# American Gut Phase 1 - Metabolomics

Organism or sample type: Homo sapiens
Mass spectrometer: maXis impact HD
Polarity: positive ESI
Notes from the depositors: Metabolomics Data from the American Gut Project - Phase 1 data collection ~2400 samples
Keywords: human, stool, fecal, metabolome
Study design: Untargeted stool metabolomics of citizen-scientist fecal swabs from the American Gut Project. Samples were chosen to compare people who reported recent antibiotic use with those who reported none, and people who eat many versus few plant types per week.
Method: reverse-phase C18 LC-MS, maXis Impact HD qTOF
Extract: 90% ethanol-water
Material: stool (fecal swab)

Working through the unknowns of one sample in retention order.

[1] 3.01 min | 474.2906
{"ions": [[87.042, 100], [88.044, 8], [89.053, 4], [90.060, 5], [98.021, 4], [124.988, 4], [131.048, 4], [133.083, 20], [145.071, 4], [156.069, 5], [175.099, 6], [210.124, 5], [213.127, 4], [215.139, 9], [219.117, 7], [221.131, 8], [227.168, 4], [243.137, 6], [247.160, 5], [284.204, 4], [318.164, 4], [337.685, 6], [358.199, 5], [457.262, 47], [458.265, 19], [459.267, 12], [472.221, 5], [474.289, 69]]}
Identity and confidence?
Composition C20H44NO11+; not identified further. A better scan would help confirm this. Much of the strong signal is not assigned to this ion.

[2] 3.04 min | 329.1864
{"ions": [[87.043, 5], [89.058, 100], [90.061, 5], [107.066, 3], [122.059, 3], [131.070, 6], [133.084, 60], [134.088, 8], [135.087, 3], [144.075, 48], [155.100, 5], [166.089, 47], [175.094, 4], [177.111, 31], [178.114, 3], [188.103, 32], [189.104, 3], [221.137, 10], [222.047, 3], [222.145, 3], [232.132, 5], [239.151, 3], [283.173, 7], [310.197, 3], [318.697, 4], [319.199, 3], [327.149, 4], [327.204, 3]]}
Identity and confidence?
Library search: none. No formula scored well. Small ions: 131.070 C6H11O3+, 87.043 C4H7O2+.

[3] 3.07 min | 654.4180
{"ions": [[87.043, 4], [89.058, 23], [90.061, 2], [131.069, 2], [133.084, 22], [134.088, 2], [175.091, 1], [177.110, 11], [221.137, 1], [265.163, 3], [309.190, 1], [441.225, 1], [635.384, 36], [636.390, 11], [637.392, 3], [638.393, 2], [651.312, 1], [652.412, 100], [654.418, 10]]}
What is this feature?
[M+NH4]+ of C28H58O15; best candidate, uncertain: HO-PEG14-OH, OCCOCCOCCOCCOCCOCCOCCOCCOCCOCCOCCOCCOCCOCCO. The selected precursor is its M+2 isotope peak. (p = 0.61)

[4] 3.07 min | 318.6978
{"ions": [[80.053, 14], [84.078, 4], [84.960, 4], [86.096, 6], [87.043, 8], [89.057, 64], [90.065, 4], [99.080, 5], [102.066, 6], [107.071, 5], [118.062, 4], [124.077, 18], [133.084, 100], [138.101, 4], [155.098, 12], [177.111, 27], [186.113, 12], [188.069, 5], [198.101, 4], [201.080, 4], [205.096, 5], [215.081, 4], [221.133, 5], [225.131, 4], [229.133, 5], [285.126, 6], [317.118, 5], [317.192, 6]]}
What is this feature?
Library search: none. No formula scored well. Small ions: 87.043 C4H7O2+, 86.096 C5H12N+.

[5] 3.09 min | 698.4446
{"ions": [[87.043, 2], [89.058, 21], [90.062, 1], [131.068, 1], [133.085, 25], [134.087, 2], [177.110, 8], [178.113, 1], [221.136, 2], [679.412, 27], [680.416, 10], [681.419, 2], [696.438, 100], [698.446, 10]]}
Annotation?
[M+NH4]+ of C30H62O16, probably HO-PEG15-OH, OCCOCCOCCOCCOCCOCCOCCOCCOCCOCCOCCOCCOCCOCCOCCO. The selected precursor is its M+2 isotope peak. (p = 0.74)

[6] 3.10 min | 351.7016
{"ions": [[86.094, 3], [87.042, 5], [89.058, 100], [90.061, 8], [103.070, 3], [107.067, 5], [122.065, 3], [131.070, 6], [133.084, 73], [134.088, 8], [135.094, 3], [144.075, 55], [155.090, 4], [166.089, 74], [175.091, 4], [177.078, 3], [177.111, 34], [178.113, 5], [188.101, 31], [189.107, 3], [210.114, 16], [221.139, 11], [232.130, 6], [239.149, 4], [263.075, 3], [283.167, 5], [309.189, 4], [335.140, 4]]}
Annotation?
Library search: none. No formula scored well. Small ions: 144.075 C5H10N3O2+, 131.070 C6H11O3+, 89.058 C4H9O2+.

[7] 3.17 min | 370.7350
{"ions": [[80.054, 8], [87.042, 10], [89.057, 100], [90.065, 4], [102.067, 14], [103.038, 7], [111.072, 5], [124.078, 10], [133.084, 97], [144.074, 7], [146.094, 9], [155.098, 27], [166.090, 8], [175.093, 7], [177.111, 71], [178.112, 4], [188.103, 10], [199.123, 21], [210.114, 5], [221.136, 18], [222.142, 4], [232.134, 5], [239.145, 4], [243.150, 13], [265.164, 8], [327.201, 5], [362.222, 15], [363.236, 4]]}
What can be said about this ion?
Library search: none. No formula scored well. Small ions: 103.038 C4H7O3+, 87.042 C4H7O2+.

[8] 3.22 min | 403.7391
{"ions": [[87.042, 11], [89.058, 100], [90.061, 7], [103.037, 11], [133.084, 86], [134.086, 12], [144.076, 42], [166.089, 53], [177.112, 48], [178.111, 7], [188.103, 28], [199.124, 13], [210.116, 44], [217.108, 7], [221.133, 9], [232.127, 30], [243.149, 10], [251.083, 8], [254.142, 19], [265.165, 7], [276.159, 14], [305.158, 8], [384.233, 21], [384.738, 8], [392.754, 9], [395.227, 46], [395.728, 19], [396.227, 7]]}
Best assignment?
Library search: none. No formula scored well. Small ions: 89.058 C4H9O2+, 87.042 C4H7O2+.

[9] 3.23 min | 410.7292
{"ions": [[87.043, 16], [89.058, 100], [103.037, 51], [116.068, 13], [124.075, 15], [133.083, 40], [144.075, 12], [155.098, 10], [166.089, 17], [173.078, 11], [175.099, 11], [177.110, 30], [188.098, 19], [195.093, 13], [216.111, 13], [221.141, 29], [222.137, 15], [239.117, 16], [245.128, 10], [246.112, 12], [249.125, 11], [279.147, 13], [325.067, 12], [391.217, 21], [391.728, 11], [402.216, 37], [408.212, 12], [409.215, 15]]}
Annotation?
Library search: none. No formula scored well. Small ions: 124.075 C7H10NO+, 103.037 C4H7O3+, 89.058 C4H9O2+, 87.043 C4H7O2+.

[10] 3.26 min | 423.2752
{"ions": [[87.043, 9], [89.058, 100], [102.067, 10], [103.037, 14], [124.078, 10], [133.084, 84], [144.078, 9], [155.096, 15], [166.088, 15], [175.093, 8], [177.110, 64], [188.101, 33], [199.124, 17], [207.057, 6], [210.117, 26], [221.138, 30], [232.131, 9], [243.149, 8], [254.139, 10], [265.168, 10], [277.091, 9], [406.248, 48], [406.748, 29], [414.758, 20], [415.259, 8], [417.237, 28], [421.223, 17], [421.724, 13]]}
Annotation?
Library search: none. No formula scored well. Small ions: 89.058 C4H9O2+, 87.043 C4H7O2+.

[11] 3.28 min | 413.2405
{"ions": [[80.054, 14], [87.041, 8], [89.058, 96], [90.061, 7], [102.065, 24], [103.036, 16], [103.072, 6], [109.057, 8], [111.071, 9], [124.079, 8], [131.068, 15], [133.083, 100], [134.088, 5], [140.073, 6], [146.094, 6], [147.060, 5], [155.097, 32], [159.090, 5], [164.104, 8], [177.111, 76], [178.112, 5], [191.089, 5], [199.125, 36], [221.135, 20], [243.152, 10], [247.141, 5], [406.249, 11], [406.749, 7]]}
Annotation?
Reads as magnesium adduct ion (MgC15H39N3O6S+). (p = 0.61)

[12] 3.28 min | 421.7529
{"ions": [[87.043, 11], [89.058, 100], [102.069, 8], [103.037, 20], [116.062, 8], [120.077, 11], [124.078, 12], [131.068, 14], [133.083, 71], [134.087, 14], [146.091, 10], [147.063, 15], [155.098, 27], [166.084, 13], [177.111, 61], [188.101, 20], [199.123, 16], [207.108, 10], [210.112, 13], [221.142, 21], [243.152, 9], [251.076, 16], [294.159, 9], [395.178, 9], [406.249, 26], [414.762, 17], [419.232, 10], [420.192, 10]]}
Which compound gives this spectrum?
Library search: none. No formula scored well. Small ions: 146.091 C5H12N3O2+, 103.037 C4H7O3+, 89.058 C4H9O2+, 87.043 C4H7O2+.

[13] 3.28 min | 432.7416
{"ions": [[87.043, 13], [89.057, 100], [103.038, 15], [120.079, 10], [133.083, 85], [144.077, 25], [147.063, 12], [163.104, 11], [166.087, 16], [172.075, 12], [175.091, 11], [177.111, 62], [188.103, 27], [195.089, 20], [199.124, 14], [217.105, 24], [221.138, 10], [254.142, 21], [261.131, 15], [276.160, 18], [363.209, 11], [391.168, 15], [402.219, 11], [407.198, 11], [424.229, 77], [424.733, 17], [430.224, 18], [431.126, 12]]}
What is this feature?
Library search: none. No formula scored well. Small ions: 120.079 C8H10N+, 103.038 C4H7O3+, 87.043 C4H7O2+.

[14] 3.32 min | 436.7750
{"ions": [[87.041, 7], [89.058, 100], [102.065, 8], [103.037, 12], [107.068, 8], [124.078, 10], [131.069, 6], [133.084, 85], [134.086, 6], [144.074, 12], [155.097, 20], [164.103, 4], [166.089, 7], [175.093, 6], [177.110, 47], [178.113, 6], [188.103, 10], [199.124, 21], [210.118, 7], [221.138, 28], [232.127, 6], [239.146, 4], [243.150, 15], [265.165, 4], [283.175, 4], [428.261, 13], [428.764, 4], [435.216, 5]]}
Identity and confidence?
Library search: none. No formula scored well. Small ions: 107.068 C4H11O3+, 103.037 C4H7O3+, 102.065 C3H8N3O+.

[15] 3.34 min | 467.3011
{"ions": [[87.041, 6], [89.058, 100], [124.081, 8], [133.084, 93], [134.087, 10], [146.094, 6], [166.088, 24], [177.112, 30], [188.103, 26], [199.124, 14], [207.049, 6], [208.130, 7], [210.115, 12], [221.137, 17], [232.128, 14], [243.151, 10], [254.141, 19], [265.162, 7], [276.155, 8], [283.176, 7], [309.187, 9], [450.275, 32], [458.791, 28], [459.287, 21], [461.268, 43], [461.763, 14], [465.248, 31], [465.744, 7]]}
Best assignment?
Ion formula probably C26H43O7+. A better scan would help confirm this. Much of the strong signal is not assigned to this ion.

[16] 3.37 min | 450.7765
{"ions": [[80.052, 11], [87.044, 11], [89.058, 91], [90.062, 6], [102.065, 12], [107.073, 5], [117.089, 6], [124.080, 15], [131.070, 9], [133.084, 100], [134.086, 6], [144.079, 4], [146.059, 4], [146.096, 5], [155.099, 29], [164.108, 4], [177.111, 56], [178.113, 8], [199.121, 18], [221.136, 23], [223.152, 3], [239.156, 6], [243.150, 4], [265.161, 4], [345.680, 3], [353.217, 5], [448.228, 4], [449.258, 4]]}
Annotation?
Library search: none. No formula scored well. Small ions: 146.096 C10H12N+, 89.058 C4H9O2+, 87.044 C4H7O2+.

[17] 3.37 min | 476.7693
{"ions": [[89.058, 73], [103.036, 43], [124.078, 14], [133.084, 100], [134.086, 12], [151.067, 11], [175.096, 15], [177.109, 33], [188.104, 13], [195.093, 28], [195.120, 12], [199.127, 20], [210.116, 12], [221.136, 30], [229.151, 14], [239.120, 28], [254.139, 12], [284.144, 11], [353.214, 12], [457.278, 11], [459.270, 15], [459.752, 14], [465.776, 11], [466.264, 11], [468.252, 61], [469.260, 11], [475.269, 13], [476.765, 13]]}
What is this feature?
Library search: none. No formula scored well. Small ions: 89.058 C4H9O2+.

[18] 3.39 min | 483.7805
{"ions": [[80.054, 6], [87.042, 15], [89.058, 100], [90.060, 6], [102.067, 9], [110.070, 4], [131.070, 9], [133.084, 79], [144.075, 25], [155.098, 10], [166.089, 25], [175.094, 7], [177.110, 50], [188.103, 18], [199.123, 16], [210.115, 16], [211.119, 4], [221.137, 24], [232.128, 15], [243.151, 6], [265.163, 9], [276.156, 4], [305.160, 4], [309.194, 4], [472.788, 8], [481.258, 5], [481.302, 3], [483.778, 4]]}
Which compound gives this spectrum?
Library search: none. No formula scored well. Small ions: 144.075 C5H10N3O2+, 131.070 C6H11O3+, 89.058 C4H9O2+, 87.042 C4H7O2+.

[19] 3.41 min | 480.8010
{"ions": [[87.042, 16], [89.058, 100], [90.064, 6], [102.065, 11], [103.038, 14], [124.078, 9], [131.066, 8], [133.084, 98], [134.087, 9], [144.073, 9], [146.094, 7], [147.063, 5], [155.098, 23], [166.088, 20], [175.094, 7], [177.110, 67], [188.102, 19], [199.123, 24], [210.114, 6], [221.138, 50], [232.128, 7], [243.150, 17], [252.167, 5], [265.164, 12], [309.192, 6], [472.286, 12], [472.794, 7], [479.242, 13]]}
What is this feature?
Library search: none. No formula scored well. Small ions: 103.038 C4H7O3+, 102.065 C3H8N3O+.
